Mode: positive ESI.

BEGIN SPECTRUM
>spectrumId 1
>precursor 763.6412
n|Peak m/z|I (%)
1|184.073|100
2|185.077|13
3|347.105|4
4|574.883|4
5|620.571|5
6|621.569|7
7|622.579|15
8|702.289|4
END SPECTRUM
Ion formula probably C43H89NO7P+. What was isolated is the M+1 isotope of that ion. Estimated probability 0.77. The spectrum may be mixed. tR 16.8 min. Energy setting: 30.

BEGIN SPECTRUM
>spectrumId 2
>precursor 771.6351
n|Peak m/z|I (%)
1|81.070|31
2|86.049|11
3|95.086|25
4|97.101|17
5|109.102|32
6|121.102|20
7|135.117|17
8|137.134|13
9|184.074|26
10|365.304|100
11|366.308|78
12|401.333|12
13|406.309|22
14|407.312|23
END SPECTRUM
By mass alone: 135.117 C10H15+, 97.101 C7H13+, 95.086 C7H11+, 81.070 C6H9+. tR 17.4 min. Energy setting: 30.

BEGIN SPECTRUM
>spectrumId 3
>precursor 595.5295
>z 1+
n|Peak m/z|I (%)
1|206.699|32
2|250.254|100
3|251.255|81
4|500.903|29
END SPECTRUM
Ion formula probably C37H71O5+. Another ion of the same compound would help confirm this. Some main peaks are unassigned, so the spectrum may be mixed. tR 17.1 min. Energy setting: 30.

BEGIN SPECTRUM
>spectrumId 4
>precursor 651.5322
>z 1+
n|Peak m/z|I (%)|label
1|111.044|100|C6H7O2+
2|156.109|45|
3|211.036|47|
4|431.872|48|
5|651.533|90|C41H72NaO4+ (precursor)
END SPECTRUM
Ion formula probably C41H72NaO4+. tR 17.5 min. Energy setting: 30.

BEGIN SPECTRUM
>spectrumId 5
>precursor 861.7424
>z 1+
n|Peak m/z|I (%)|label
1|184.073|100|C5H15NO4P+
2|185.077|4|
END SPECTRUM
A weak lead: PC O-41:1, C49H98NO7P, [M+NH4]+. Estimated probability 0.62. tR 18.2 min. Energy setting: 30.

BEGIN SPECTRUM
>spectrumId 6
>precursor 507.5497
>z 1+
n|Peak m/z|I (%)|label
1|57.070|61|C4H9+
2|59.060|68|
3|69.070|50|C5H9+
4|71.085|84|C5H11+
5|83.086|61|C6H11+
6|85.101|64|C6H13+
7|88.112|100|
8|97.064|28|
9|97.101|69|C7H13+
10|111.117|72|C8H15+
11|125.132|54|C9H17+
12|304.063|37|
END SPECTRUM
Ion formula probably C35H71O+. Estimated probability 0.64. The spectrum may be mixed. tR 17.5 min. Energy setting: 30.
Chance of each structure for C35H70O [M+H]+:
0.05 6-pentatriacontanone, CCCCCCCCCCCCCCCCCCCCCCCCCCCCCC(=O)CCCCC
0.04 18-pentatriacontanone, CCCCCCCCCCCCCCCCCC(=O)CCCCCCCCCCCCCCCCC
0.04 pentatriacontan-16-one, CCCCCCCCCCCCCCCCCCCC(=O)CCCCCCCCCCCCCCC
0.04 pentatriacontan-8-one, CCCCCCCCCCCCCCCCCCCCCCCCCCCC(=O)CCCCCCC
0.83 other

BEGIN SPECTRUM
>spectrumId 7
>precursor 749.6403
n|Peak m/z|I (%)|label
1|88.112|100|C5H14N+
2|102.962|8|
3|262.560|8|
4|266.780|10|
END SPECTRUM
Ion formula probably C45H85N2O6+. Another ion of the same compound would help confirm this. Estimated probability 0.73. tR 18.7 min. Energy setting: 30.

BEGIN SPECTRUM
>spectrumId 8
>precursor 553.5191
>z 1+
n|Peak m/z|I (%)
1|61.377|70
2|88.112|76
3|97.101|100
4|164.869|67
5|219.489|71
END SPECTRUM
Ion formula probably C35H69O4+. A better scan would help confirm this. Some main peaks are unassigned, so the spectrum may be mixed. tR 18.1 min. Energy setting: 30.

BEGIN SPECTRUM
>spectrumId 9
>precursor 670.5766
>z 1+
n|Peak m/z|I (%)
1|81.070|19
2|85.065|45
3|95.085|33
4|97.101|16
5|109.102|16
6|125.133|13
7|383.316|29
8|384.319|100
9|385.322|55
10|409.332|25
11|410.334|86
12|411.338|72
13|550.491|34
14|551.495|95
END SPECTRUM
Ion formula probably C40H78NO6+. What was isolated is the M+2 isotope of that ion. tR 18.2 min. Energy setting: 30.

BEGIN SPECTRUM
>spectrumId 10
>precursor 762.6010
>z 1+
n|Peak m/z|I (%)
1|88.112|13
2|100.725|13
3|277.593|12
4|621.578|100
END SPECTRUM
Ion formula C42H85NO8P+; adduct and structure open. A better scan would help confirm this. tR 17.6 min. Energy setting: 30.

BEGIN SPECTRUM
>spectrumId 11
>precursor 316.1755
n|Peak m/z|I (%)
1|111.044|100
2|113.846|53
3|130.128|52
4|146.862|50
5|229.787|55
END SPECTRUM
Ion formula probably C15H26NO6+. Another ion of the same compound would help confirm this. Some main peaks are unassigned, so the spectrum may be mixed. The spectrum may be mixed. tR 18.1 min. Energy setting: 30.

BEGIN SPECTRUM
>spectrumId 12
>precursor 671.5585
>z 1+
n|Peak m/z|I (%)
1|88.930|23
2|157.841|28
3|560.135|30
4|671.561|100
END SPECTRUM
Ion formula C41H76NaO5+; adduct and structure open. Another ion of the same compound would help confirm this. tR 18.5 min. Energy setting: 30.

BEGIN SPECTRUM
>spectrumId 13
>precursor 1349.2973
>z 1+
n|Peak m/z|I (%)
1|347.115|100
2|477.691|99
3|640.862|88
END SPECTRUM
Ion formula probably C84H170N3O8+. Another ion of the same compound would help confirm this. Some main peaks are unassigned, so the spectrum may be mixed. tR 18.3 min. Energy setting: 30.

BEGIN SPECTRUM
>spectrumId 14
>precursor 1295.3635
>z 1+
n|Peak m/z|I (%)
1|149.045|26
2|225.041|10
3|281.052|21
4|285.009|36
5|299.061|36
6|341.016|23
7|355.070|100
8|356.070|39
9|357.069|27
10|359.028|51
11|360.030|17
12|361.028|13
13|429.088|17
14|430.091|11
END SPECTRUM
By mass alone: 149.045 C5H9O5+. tR 17.2 min. Energy setting: 30.

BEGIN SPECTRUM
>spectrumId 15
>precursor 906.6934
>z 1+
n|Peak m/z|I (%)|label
1|118.122|5|C6H16NO+
2|184.073|100|C5H15NO4P+
3|200.098|3|
4|280.294|4|
5|443.531|4|
6|644.105|4|
7|906.684|5|C53H97NO8P+ (precursor)
END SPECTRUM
Ion formula probably C53H97NO8P+. Estimated probability 0.75. tR 18.0 min. Energy setting: 30.

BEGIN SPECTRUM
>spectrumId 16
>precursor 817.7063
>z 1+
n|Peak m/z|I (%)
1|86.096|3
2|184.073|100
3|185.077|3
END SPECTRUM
A weak lead: SM 42:1;O2, C47H95N2O6P, [M+H]+. What was isolated is the M+2 isotope of that ion. Estimated probability 0.68. tR 17.9 min. Energy setting: 30.

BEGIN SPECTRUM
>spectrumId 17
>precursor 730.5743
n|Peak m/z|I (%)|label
1|161.294|6|
2|339.289|100|C21H39O3+
3|392.294|20|C27H38NO+
4|648.589|9|
END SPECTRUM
Ion formula C41H81NO7P+; adduct and structure open. Estimated probability 0.97. tR 17.3 min. Energy setting: 30.

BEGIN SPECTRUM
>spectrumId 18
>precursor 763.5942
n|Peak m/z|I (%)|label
1|102.127|7|C6H16N+
2|184.073|100|C5H15NO4P+
3|185.077|9|
4|294.730|5|
5|621.572|7|
6|622.580|9|
7|690.146|5|
8|757.101|5|
END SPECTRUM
Ion formula probably C41H84N2O8P+. Estimated probability 0.68. The spectrum may be mixed. tR 16.9 min. Energy setting: 30.

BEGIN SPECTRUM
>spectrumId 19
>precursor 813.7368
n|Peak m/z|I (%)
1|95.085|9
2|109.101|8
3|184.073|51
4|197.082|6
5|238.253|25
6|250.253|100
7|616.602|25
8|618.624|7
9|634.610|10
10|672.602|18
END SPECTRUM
By mass alone: 109.101 C8H13+, 95.085 C7H11+. The spectrum may be mixed. tR 17.3 min. Energy setting: 30.

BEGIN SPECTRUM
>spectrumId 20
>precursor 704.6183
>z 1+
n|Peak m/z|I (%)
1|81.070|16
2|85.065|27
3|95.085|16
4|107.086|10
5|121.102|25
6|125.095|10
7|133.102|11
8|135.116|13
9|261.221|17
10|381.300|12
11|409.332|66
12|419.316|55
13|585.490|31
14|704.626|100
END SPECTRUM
By mass alone: 135.116 C10H15+, 95.085 C7H11+, 85.065 C5H9O+, 81.070 C6H9+. tR 17.3 min. Energy setting: 30.

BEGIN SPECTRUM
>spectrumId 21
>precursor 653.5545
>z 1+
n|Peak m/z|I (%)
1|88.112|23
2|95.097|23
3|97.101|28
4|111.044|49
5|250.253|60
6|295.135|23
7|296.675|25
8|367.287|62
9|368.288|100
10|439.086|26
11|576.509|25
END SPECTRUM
By mass alone: 111.044 C6H7O2+, 97.101 C7H13+, 88.112 C5H14N+. The spectrum may be mixed. tR 17.2 min. Energy setting: 30.

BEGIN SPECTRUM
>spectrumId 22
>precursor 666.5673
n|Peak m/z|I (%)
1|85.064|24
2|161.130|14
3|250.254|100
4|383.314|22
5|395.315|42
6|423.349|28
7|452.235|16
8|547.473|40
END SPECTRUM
Ion formula C40H76NO6+; adduct and structure open. A better scan would help confirm this. The spectrum may be mixed. tR 17.2 min. Energy setting: 30.

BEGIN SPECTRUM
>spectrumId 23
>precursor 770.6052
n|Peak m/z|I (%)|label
1|120.966|39|
2|184.073|71|C5H15NO4P+
3|249.271|25|
4|273.802|23|
5|293.685|26|
6|365.305|100|C23H41O3+
7|406.308|37|C21H45NO4P+
8|727.555|39|
END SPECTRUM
Ion C44H85NO7P+, likely [M+H]+ of C44H84NO7P; structure open. Estimated probability 0.75. The spectrum may be mixed. tR 17.5 min. Energy setting: 30.

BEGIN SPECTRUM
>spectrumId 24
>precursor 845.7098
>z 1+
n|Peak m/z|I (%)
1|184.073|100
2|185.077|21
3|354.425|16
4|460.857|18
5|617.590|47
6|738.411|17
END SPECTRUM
A weak lead: PC O-40:2, C48H94NO7P, [M+NH4]+. tR 17.0 min. Energy setting: 30.

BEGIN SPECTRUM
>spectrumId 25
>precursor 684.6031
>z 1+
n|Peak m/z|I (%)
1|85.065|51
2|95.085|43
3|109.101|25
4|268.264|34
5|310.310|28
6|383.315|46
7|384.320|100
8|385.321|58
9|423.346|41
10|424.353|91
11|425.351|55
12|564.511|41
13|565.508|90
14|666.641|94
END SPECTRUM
By mass alone: 109.101 C8H13+, 95.085 C7H11+, 85.065 C5H9O+. tR 18.5 min. Energy setting: 30.

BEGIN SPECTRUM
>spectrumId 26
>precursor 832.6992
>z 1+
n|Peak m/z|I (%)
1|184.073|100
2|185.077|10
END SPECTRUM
A weak lead: SM 42:1;O3, C47H95N2O7P, [M+H]+. What was isolated is the M+1 isotope of that ion. Estimated probability 0.67. tR 17.2 min. Energy setting: 30.

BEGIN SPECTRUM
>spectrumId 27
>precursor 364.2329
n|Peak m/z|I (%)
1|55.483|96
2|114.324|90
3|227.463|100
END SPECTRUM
Ion formula probably C17H34NO7+. Another ion of the same compound would help confirm this. Some main peaks are unassigned, so the spectrum may be mixed. tR 18.4 min. Energy setting: 30.

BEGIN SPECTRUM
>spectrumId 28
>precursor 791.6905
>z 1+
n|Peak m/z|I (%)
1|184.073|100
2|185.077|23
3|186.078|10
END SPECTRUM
Likely the lipid SM 40:0;O2 (C45H93N2O6P, [M+H]+). What was isolated is the M+2 isotope of that ion. Estimated probability 0.89. tR 17.2 min. Energy setting: 30.

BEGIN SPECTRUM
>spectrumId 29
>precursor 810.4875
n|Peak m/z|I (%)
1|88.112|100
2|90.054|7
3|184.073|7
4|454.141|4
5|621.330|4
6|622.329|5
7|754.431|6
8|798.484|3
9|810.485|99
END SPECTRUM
By mass alone: 90.054 C3H8NO2+, 88.112 C5H14N+. The spectrum may be mixed. tR 18.4 min. Energy setting: 30.

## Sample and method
Species: Caenorhabditis elegans
Mass spectrometer: Thermo Orbitrap ID-X Tribrid
Run details: time: day 1 adult; genotype: wild type; medium: NGM plates with OP50, 51 mM NaCl; method: positive mode lipidomics, C18; material: whole worms (day 1 adults); sample source: C.Elegans tissue
Project: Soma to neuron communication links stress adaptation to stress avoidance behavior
